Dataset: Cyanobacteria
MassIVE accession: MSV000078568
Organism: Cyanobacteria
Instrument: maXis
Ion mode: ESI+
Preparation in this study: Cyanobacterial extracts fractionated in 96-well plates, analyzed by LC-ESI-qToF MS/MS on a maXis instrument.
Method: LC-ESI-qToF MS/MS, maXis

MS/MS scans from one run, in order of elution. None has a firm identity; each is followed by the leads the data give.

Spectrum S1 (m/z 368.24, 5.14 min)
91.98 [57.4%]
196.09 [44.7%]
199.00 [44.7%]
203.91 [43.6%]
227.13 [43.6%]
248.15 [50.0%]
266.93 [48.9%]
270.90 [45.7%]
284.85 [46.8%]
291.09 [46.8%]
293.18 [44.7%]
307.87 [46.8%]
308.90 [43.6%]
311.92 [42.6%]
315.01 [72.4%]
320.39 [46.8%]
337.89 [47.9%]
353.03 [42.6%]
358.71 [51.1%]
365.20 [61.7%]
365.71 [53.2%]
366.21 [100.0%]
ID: Tentative composition C20H34NO5+. Another ion of the same compound would help confirm this.

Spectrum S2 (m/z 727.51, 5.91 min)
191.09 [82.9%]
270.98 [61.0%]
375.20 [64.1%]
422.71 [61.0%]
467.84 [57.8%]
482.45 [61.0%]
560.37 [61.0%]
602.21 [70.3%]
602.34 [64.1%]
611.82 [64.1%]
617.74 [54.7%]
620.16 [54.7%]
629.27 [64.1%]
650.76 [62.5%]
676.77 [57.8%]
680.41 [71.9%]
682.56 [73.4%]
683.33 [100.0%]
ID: Tentative composition C40H67N6O6+. This scan alone may not settle the call.

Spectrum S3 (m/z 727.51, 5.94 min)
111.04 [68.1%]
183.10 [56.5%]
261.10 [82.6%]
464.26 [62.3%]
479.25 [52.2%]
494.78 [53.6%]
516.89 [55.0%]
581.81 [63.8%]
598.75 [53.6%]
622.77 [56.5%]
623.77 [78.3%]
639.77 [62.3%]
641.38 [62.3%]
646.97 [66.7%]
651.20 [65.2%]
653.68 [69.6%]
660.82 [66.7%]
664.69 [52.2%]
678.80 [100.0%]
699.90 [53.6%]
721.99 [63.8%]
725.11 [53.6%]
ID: Tentative composition C40H67N6O6+. This scan alone may not settle the call.

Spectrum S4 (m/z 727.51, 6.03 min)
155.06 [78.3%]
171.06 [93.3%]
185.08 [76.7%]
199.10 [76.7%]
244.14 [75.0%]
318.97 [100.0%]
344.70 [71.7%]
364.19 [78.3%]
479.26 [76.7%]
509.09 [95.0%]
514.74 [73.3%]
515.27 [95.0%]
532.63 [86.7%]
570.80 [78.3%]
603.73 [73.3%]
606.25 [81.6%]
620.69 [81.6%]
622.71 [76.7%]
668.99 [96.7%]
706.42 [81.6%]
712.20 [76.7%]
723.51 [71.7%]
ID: Tentative composition C40H67N6O6+. This scan alone may not settle the call.

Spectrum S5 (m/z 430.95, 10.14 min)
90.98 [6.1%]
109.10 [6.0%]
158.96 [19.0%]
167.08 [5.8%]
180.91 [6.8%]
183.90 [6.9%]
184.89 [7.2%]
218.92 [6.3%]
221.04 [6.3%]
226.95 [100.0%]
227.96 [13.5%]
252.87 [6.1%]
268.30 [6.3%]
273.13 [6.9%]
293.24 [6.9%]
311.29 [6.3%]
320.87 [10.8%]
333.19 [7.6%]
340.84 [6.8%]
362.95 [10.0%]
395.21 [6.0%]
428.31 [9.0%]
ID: Likely inorganic or metal-containing ion. This scan alone may not settle the call. Estimated probability 0.72.

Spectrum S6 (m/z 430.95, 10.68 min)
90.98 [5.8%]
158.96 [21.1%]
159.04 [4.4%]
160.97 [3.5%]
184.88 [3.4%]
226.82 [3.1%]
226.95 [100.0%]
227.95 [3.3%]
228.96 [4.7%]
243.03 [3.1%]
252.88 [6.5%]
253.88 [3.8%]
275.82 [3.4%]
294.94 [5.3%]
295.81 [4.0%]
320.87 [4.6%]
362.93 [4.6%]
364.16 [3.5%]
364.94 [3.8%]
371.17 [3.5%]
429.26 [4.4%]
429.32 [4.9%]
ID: Likely inorganic or metal-containing ion. Estimated probability 0.80.

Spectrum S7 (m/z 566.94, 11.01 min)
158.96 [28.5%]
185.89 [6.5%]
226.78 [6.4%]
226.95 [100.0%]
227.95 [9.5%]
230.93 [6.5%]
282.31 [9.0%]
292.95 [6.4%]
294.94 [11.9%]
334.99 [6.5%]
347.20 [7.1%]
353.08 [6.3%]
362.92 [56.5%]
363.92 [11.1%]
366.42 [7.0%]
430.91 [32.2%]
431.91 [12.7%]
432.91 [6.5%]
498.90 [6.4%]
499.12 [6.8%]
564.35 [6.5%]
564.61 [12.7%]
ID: Likely inorganic or metal-containing ion. Estimated probability 0.80.

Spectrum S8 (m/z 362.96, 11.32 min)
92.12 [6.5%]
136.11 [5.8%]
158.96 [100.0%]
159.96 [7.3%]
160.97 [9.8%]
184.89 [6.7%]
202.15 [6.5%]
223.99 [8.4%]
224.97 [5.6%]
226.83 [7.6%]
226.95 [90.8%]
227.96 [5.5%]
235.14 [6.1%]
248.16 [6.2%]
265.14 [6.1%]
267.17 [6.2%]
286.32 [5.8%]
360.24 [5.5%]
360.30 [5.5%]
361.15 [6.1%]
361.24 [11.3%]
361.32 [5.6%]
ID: Likely inorganic or metal-containing ion. Estimated probability 0.80.
